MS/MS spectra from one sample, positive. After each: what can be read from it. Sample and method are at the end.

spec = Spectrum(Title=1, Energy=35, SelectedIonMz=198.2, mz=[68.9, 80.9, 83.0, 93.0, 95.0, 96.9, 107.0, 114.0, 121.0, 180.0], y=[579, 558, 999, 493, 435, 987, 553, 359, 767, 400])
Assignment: Ion formula probably C12H24NO+. The call may need more than this one scan. tR 86.6 min.

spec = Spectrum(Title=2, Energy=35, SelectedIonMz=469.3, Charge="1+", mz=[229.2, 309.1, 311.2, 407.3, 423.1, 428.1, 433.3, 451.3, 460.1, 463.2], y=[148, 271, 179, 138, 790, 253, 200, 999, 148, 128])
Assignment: Ion formula probably C30H45O4+. The call may need more than this one scan. tR 88.0 min.

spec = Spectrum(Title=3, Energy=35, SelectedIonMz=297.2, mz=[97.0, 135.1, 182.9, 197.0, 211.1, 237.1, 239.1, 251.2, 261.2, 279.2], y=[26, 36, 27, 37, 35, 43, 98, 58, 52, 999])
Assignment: Ion formula probably C18H33O3+. The call may need more than this one scan. tR 88.2 min.

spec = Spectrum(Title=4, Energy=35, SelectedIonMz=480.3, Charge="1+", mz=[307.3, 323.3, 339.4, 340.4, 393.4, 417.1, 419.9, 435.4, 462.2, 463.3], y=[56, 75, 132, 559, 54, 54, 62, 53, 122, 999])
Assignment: Ion formula probably C23H47NO7P+. The call may need more than this one scan. tR 86.2 min.

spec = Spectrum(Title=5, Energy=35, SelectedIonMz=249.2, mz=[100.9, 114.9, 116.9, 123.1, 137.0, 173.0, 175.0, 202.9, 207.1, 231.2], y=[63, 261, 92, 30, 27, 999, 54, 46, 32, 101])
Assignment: Ion formula probably C13H29O4+. The call may need more than this one scan. tR 87.9 min.

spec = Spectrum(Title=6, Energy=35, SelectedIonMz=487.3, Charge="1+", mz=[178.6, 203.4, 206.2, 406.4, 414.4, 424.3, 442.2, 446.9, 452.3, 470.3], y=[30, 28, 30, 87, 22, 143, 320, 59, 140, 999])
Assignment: Ion formula probably C30H47O5+. The call may need more than this one scan. tR 87.6 min.

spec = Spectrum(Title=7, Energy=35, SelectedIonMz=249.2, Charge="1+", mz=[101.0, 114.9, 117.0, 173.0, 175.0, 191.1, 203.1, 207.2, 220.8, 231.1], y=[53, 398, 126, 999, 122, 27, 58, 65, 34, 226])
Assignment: Ion formula probably C13H29O4+. The call may need more than this one scan. tR 86.6 min.

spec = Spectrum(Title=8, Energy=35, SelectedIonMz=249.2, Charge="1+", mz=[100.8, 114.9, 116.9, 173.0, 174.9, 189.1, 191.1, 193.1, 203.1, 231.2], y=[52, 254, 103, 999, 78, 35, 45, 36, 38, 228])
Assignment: Ion formula probably C13H29O4+. The call may need more than this one scan. tR 88.4 min.

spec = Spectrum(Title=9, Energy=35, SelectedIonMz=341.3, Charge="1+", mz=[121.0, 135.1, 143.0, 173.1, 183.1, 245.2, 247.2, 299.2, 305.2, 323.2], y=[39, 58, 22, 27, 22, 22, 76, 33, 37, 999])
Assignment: Ion formula probably C23H33O2+. The call may need more than this one scan. tR 88.2 min.

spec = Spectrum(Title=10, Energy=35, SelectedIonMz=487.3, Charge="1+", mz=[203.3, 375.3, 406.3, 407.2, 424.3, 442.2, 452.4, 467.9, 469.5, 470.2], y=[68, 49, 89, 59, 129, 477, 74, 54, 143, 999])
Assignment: Ion formula probably C30H47O5+. The call may need more than this one scan. tR 88.2 min.

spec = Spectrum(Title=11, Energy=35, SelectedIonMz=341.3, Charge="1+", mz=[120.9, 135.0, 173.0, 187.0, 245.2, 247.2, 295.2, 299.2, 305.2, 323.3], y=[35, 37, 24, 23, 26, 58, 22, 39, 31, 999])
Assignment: Ion formula probably C23H33O2+. The call may need more than this one scan. tR 87.2 min.

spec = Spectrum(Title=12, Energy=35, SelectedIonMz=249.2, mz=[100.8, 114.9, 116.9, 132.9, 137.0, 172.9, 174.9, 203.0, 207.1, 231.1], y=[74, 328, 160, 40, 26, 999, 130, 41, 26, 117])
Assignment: Ion formula probably C13H29O4+. The call may need more than this one scan. tR 87.4 min.

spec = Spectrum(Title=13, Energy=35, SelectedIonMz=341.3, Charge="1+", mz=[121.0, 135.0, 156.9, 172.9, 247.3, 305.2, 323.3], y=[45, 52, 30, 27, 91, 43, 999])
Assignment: Ion formula probably C23H33O2+. The call may need more than this one scan. tR 87.6 min.

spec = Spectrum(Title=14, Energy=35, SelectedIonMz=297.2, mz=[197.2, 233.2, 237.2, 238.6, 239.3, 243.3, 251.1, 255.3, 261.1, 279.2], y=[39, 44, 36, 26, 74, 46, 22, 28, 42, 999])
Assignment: Ion formula probably C18H33O3+. The call may need more than this one scan. tR 88.4 min.

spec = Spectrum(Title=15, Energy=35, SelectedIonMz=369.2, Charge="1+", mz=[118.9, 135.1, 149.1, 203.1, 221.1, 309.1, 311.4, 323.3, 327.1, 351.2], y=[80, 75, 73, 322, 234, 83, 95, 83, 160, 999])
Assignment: Ion formula probably C24H33O3+. The call may need more than this one scan. tR 86.3 min.

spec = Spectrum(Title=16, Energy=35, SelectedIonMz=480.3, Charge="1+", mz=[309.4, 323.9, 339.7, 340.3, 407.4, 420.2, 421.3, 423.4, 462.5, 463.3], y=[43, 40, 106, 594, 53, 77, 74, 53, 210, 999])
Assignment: A weak lead: LPE 18:1, C23H46NO7P, [M+H]+. The call may need more than this one scan. tR 86.2 min.

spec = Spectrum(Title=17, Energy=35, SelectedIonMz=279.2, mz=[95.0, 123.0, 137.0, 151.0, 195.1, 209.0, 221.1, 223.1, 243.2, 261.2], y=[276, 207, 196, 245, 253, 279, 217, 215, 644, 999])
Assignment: Ion formula probably C18H31O2+. The call may need more than this one scan. tR 87.9 min.

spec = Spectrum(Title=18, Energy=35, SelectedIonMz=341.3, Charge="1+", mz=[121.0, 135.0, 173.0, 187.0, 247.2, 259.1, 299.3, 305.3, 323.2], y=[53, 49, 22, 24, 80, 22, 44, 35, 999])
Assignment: Ion formula probably C23H33O2+. The call may need more than this one scan. tR 88.1 min.

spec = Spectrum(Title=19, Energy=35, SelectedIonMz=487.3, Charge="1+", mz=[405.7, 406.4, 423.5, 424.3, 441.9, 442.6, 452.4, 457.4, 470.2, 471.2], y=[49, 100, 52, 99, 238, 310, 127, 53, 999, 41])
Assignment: Ion formula probably C30H47O5+. The call may need more than this one scan. tR 88.3 min.

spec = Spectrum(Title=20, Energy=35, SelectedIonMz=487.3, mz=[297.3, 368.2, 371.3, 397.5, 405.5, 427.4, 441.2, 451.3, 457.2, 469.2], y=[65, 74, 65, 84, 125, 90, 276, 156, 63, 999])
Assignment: Ion formula probably C30H47O5+. The call may need more than this one scan. tR 87.5 min.

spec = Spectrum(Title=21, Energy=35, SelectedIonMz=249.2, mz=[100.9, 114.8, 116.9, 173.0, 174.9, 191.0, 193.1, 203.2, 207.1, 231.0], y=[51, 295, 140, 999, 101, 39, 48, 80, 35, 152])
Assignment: Ion formula probably C13H29O4+. The call may need more than this one scan. tR 87.1 min.

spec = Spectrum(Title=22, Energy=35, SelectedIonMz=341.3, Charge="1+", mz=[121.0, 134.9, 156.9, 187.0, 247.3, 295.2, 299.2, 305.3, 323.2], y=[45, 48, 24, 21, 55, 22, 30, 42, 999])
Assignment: Ion formula probably C23H33O2+. The call may need more than this one scan. tR 87.7 min.

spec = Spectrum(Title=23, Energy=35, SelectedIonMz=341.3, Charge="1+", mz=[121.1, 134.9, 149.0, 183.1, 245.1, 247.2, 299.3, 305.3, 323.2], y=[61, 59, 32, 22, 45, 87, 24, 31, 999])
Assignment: Ion formula probably C23H33O2+. The call may need more than this one scan. tR 86.8 min.

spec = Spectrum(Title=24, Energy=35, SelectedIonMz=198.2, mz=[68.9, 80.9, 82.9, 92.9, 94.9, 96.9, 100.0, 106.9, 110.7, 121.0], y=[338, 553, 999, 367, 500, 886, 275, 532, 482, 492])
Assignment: Ion formula probably C12H24NO+. The call may need more than this one scan. tR 87.8 min.

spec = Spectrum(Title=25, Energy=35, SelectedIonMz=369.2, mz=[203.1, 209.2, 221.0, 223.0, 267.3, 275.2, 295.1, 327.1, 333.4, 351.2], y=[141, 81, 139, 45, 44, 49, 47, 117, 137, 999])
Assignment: Ion formula probably C24H33O3+. The call may need more than this one scan. tR 86.2 min.

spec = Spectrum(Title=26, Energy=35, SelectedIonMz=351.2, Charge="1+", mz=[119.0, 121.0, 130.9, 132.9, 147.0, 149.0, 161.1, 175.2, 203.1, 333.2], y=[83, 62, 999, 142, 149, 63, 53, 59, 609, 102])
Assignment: Ion formula probably C24H31O2+. The call may need more than this one scan. tR 86.3 min.

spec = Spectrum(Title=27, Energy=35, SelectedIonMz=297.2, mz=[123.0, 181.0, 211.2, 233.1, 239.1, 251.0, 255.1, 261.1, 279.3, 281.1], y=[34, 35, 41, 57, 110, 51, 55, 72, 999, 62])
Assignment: Ion formula probably C18H33O3+. The call may need more than this one scan. tR 86.7 min.

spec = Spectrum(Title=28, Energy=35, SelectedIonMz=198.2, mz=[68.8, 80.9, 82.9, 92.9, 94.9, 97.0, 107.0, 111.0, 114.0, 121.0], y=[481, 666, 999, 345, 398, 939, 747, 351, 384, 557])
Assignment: Ion formula probably C12H24NO+. The call may need more than this one scan. tR 86.9 min.

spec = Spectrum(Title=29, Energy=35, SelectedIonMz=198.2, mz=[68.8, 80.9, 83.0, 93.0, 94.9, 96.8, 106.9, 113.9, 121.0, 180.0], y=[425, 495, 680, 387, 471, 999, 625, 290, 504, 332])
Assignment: Ion formula probably C12H24NO+. The call may need more than this one scan. tR 86.7 min.

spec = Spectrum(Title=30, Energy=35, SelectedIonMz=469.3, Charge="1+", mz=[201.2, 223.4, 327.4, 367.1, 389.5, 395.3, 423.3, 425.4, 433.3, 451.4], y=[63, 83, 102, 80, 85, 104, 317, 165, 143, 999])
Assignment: Ion formula probably C30H45O4+. The call may need more than this one scan. tR 88.4 min.

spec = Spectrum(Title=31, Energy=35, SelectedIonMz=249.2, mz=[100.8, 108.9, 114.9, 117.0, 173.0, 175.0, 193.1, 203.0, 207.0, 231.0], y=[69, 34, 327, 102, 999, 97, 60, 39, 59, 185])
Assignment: Ion formula probably C13H29O4+. The call may need more than this one scan. tR 87.0 min.

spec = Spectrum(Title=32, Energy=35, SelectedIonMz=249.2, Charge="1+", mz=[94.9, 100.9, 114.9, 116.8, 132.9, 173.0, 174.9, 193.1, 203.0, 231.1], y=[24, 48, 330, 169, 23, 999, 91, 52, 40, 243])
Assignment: Ion formula probably C13H29O4+. The call may need more than this one scan. tR 87.5 min.

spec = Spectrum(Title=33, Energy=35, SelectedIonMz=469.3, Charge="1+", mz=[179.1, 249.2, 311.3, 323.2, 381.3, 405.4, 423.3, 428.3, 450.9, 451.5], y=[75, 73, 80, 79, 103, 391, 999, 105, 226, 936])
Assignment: Ion formula probably C30H45O4+. The call may need more than this one scan. tR 87.6 min.

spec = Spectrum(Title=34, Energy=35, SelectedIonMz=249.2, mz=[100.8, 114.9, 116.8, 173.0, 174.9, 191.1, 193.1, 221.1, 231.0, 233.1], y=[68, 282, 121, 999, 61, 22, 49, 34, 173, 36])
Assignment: Ion formula probably C13H29O4+. The call may need more than this one scan. tR 86.5 min.

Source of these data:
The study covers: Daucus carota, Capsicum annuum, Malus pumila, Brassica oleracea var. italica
Mass spectrometer: LTQ-FT (Thermo Fisher Scientific)
This injection: isolate: KDRI2022_SE62_KP015; organism: Fragaria x ananassa; tissue: fruit
Data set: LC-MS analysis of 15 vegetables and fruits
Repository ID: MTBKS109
